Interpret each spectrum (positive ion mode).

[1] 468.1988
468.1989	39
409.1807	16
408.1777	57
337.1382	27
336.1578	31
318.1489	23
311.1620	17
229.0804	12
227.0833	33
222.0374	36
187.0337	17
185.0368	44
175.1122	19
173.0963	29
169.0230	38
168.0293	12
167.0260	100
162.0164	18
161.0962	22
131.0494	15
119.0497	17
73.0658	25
Best ion formula, uncertain: C24H31NNaO7+. Confidence 0.56. Retention 11.4 min.
Fragment ions: m/z 73.0658 C4H9O+; m/z 119.0497 C8H7O+; m/z 131.0494 C9H7O+; m/z 161.0962 C11H13O+; m/z 162.0164 C6H5NNaO3+; m/z 173.0963 C12H13O+; m/z 175.1122 C12H15O+; m/z 222.0374 C8H9NNaO5+; m/z 311.1620 C18H24NaO3+; m/z 336.1578 C19H23NNaO3+; m/z 468.1989 C24H31NNaO7+ (precursor)

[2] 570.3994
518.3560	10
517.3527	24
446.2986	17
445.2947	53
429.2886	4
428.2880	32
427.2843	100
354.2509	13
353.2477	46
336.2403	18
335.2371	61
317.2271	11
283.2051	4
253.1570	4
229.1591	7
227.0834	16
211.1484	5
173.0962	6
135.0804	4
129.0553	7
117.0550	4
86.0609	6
Low-mass fragments fit 129.0553 C6H9O3+, 86.0609 C4H8NO+. No formula scored well. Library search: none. Retention 11.4 min.

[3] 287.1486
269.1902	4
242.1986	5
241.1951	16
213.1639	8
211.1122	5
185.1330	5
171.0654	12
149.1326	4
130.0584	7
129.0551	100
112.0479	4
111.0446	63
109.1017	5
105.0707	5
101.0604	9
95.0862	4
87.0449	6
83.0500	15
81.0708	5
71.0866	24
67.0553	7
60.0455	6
Ion C14H23O6+, likely [M+H]+ of C14H22O6; structure open. Confidence 0.89. Retention 11.4 min.
Fragment ions: m/z 67.0553 C5H7+; m/z 71.0866 C5H11+; m/z 81.0708 C6H9+; m/z 83.0500 C5H7O+; m/z 87.0449 C4H7O2+; m/z 101.0604 C5H9O2+; m/z 105.0707 C8H9+; m/z 109.1017 C8H13+; m/z 111.0446 C6H7O2+; m/z 129.0551 C6H9O3+; m/z 149.1326 C11H17+; m/z 171.0654 C8H11O4+

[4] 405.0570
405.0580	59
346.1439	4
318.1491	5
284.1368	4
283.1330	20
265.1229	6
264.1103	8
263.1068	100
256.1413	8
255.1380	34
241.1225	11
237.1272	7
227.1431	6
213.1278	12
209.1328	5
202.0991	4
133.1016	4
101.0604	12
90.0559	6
Low-mass fragments fit 101.0604 C5H9O2+, 90.0559 C3H8NO2+. Candidate ion formulas, none certain: C21H20Cl2O2P+ (67% of fragment height). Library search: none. Retention 11.5 min.

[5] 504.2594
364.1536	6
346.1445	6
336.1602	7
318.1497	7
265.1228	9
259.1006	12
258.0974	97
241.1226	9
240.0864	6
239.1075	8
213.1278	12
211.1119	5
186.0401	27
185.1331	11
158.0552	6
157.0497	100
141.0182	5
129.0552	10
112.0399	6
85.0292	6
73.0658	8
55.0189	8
Ion C27H38NO8+, likely [M+H]+ of C27H37NO8; structure open. This scan alone may not settle the call. Confidence 0.78. Retention 11.3 min.
Fragment ions: m/z 55.0189 C3H3O+; m/z 73.0658 C4H9O+; m/z 85.0292 C4H5O2+; m/z 112.0399 C5H6NO2+; m/z 129.0552 C6H9O3+; m/z 141.0182 C6H5O4+; m/z 157.0497 C7H9O4+; m/z 185.1331 C14H17+; m/z 186.0401 C7H8NO5+; m/z 211.1119 C15H15O+; m/z 213.1278 C15H17O+; m/z 239.1075 C16H15O2+; m/z 241.1226 C16H17O2+; m/z 258.0974 C11H16NO6+; m/z 265.1228 C18H17O2+

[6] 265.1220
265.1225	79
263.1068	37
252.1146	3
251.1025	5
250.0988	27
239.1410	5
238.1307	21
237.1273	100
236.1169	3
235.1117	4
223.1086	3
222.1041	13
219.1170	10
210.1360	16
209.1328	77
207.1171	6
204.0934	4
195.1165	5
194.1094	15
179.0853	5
Ion C18H17O2+, likely [M+H]+ of C18H16O2; structure open. Confidence 0.81. Retention 11.3 min.
Fragment ions: m/z 179.0853 C14H11+; m/z 194.1094 C15H14+•; m/z 207.1171 C16H15+; m/z 209.1328 C16H17+; m/z 219.1170 C17H15+; m/z 222.1041 C16H14O+•; m/z 237.1273 C17H17O+; m/z 250.0988 C17H14O2+•; m/z 265.1225 C18H17O2+ (precursor)

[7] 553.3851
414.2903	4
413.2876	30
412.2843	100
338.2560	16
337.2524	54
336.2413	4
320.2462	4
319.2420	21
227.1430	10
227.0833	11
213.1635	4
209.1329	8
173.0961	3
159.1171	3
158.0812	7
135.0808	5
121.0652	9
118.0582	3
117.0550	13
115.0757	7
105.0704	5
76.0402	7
Ion C30H53N2O7+, likely [M+NH4]+ of C30H49NO7; structure open. Class: Steroids and steroid derivatives. Confidence 0.81. Retention 11.2 min.
Fragment ions: m/z 76.0402 C2H6NO2+; m/z 105.0704 C8H9+; m/z 115.0757 C6H11O2+; m/z 117.0550 C5H9O3+; m/z 121.0652 C8H9O+; m/z 135.0808 C9H11O+; m/z 158.0812 C7H12NO3+; m/z 209.1329 C16H17+; m/z 227.0833 C13H11N2O2+; m/z 227.1430 C16H19O+; m/z 412.2843 C23H40O6+•

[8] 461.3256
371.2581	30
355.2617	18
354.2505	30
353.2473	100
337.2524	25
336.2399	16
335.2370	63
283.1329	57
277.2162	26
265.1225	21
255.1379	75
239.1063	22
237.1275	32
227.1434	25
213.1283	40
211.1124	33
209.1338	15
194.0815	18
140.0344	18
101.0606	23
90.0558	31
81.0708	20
Composition C28H45O5+; not identified further. Much of the strong signal is not assigned to this ion. Retention 11.4 min.

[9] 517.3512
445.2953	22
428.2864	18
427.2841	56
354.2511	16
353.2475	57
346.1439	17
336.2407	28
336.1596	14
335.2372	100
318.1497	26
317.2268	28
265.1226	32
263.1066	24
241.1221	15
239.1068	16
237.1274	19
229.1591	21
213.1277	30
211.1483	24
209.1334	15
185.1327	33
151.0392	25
No formula scored well. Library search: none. Retention 11.4 min.

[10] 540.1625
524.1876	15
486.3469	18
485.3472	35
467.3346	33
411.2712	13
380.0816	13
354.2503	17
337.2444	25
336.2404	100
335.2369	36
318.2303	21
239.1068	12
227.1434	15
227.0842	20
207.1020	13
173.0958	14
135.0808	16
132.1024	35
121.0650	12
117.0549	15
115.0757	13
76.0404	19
Best ion formula, uncertain: C26H31KNO9+. Another ion of the same compound would help confirm this. Retention 11.2 min.

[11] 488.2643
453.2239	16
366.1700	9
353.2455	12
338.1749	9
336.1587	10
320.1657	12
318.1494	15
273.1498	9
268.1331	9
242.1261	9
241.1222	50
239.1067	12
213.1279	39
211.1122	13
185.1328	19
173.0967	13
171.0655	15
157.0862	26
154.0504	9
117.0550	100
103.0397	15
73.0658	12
Best ion formula, uncertain: C27H38NO7+. Confidence 0.70. Retention 11.4 min.
Fragment ions: m/z 73.0658 C4H9O+; m/z 103.0397 C4H7O3+; m/z 117.0550 C5H9O3+; m/z 154.0504 C7H8NO3+; m/z 157.0862 C8H13O3+; m/z 171.0655 C8H11O4+; m/z 173.0967 C12H13O+; m/z 185.1328 C14H17+; m/z 211.1122 C15H15O+; m/z 213.1279 C15H17O+; m/z 239.1067 C16H15O2+; m/z 241.1222 C16H17O2+; m/z 268.1331 C17H18NO2+; m/z 273.1498 C17H21O3+; m/z 336.1587 C18H24O6+•; m/z 338.1749 C21H24NO3+

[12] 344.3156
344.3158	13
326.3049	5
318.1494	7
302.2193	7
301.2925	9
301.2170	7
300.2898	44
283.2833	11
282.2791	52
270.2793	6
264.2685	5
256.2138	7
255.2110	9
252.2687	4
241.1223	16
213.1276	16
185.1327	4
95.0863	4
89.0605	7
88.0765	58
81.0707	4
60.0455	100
Ion C20H42NO3+, likely [M+H]+ of C20H41NO3; structure open. This scan alone may not settle the call. Confidence 0.72. Retention 11.3 min.
Fragment ions: m/z 60.0455 C2H6NO+; m/z 81.0707 C6H9+; m/z 88.0765 C4H10NO+; m/z 95.0863 C7H11+; m/z 252.2687 C17H34N+; m/z 264.2685 C18H34N+; m/z 270.2793 C17H36NO+; m/z 282.2791 C18H36NO+; m/z 300.2898 C18H38NO2+; m/z 344.3158 C20H42NO3+ (precursor)

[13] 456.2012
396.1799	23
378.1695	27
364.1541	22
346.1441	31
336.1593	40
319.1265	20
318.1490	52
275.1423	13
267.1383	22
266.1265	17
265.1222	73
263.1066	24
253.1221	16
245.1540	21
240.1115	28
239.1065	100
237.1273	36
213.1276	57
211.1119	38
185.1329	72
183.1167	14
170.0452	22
Ion C25H30NO7+, likely [M+H]+ of C25H29NO7; structure open. Confidence 0.82. Retention 11.2 min.
Fragment ions: m/z 170.0452 C7H8NO4+; m/z 183.1167 C14H15+; m/z 185.1329 C14H17+; m/z 211.1119 C15H15O+; m/z 213.1276 C15H17O+; m/z 237.1273 C17H17O+; m/z 239.1065 C16H15O2+; m/z 245.1540 C16H21O2+; m/z 253.1221 C17H17O2+; m/z 263.1066 C18H15O2+; m/z 265.1222 C18H17O2+; m/z 267.1383 C18H19O2+; m/z 318.1490 C21H20NO2+; m/z 336.1593 C21H22NO3+; m/z 346.1441 C22H20NO3+; m/z 364.1541 C22H22NO4+; m/z 378.1695 C20H26O7+•

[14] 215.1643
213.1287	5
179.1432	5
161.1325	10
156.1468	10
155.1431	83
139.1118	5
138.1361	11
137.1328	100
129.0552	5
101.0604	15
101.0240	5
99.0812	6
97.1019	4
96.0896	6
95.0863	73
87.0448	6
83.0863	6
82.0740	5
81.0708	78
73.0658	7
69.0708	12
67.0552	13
Ion C12H23O3+, likely [M+H]+ of C12H22O3; structure open. Confidence 0.93. Retention 11.2 min.
Fragment ions: m/z 67.0552 C5H7+; m/z 69.0708 C5H9+; m/z 73.0658 C4H9O+; m/z 81.0708 C6H9+; m/z 83.0863 C6H11+; m/z 87.0448 C4H7O2+; m/z 95.0863 C7H11+; m/z 99.0812 C6H11O+; m/z 101.0240 C4H5O3+; m/z 101.0604 C5H9O2+; m/z 129.0552 C6H9O3+; m/z 137.1328 C10H17+; m/z 139.1118 C9H15O+; m/z 155.1431 C10H19O+; m/z 161.1325 C12H17+; m/z 179.1432 C12H19O+

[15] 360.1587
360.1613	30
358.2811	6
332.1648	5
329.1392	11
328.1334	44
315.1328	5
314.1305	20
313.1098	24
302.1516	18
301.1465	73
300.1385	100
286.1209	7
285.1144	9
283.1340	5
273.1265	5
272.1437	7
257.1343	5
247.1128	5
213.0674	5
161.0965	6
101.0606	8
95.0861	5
Best ion formula, uncertain: C23H22NO3+. Confidence 0.77. Retention 11.4 min.
Fragment ions: m/z 95.0861 C7H11+; m/z 101.0606 C5H9O2+; m/z 161.0965 C11H13O+; m/z 247.1128 C18H15O+; m/z 257.1343 C20H17+; m/z 272.1437 C20H18N+; m/z 283.1340 C18H19O3+; m/z 300.1385 C21H18NO+; m/z 301.1465 C21H19NO+•; m/z 313.1098 C21H15NO2+•; m/z 314.1305 C22H18O2+•; m/z 328.1334 C22H18NO2+; m/z 332.1648 C22H22NO2+; m/z 360.1613 C23H22NO3+ (precursor)

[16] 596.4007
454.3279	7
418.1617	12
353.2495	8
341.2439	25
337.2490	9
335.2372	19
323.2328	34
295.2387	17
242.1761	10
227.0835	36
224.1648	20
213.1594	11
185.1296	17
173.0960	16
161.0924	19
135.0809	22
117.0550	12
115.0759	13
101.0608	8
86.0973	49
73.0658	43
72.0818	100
Ion C30H54N5O7+, likely [M+H]+ of C30H53N5O7; structure open. Confidence 0.85. Retention 11.2 min.
Fragment ions: m/z 72.0818 C4H10N+; m/z 73.0658 C4H9O+; m/z 86.0973 C5H12N+; m/z 101.0608 C5H9O2+; m/z 115.0759 C6H11O2+; m/z 117.0550 C5H9O3+; m/z 135.0809 C9H11O+; m/z 161.0924 C6H13N2O3+; m/z 173.0960 C12H13O+; m/z 185.1296 C9H17N2O2+; m/z 224.1648 C13H22NO2+; m/z 242.1761 C13H24NO3+; m/z 295.2387 C17H31N2O2+; m/z 337.2490 C19H33N2O3+; m/z 341.2439 C18H33N2O4+; m/z 454.3279 C24H44N3O5+

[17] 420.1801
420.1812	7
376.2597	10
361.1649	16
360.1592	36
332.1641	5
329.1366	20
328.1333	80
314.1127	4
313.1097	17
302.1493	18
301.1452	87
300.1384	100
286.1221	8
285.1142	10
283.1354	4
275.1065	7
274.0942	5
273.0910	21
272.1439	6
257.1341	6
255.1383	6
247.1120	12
Ion C25H26NO5+, likely [M+H]+ of C25H25NO5; structure open. Confidence 0.78. Retention 11.3 min.
Fragment ions: m/z 247.1120 C18H15O+; m/z 255.1383 C17H19O2+; m/z 257.1341 C20H17+; m/z 272.1439 C20H18N+; m/z 273.0910 C19H13O2+; m/z 275.1065 C19H15O2+; m/z 285.1142 C17H17O4+; m/z 300.1384 C21H18NO+; m/z 301.1452 C18H21O4+; m/z 313.1097 C21H15NO2+•; m/z 328.1333 C22H18NO2+; m/z 360.1592 C23H22NO3+; m/z 420.1812 C25H26NO5+ (precursor)

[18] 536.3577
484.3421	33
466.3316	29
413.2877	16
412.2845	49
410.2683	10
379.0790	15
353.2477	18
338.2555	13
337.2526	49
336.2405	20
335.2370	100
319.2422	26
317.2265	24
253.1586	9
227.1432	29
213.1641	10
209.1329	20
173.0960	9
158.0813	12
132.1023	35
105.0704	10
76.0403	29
Best ion formula, uncertain: C30H50NO7+. Retention 11.2 min.

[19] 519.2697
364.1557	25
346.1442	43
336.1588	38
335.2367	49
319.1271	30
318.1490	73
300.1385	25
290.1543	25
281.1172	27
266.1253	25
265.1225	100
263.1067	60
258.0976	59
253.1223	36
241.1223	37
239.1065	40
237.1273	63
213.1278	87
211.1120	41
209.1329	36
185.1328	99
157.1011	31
Low-mass fragments fit 157.1011 C12H13+. No formula scored well. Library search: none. Retention 11.3 min.

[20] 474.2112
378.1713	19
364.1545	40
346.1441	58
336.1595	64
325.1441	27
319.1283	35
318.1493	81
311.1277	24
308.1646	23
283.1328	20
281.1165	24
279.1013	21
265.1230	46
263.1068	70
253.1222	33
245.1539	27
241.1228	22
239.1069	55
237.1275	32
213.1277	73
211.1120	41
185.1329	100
Reads as calcium adduct ion (CaC16H39N4O7Cl+). Confidence 0.51. Retention 11.4 min.

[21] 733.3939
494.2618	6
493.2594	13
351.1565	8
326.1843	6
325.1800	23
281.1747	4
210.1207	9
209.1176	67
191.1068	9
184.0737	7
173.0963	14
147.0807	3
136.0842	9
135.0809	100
Tentatively CC(C)(c1ccc(OCC(O)CO)cc1)c1ccc(OCC(O)CCCC(O)COc2ccc(C(C)(C)c3ccc(OCC(O)CO)cc3)cc2)cc1 or a related isomer (C43H56O10, [M+H]+). Class: Benzene and substituted derivatives. Confidence 0.52. Retention 11.5 min.
Fragment ions: m/z 135.0809 C9H11O+; m/z 173.0963 C12H13O+; m/z 191.1068 C12H15O2+; m/z 209.1176 C12H17O3+; m/z 325.1800 C21H25O3+; m/z 493.2594 C30H37O6+

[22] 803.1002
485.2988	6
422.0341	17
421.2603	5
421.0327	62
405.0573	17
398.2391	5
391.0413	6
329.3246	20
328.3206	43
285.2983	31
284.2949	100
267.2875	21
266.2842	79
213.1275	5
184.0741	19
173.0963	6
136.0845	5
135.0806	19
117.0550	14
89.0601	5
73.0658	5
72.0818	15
Low-mass fragments fit 117.0550 C5H9O3+, 89.0601 C4H9O2+, 72.0818 C4H10N+. No formula scored well. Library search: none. Retention 11.5 min.

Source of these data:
Organism or sample type: Fusarium fujikuroi
MS platform: Q Exactive
Material: culture extract
Medium: low-nitrogen ICI medium (6 mM NH4NO3)
Treatment: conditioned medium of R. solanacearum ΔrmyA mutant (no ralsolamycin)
Data set: Fusarium
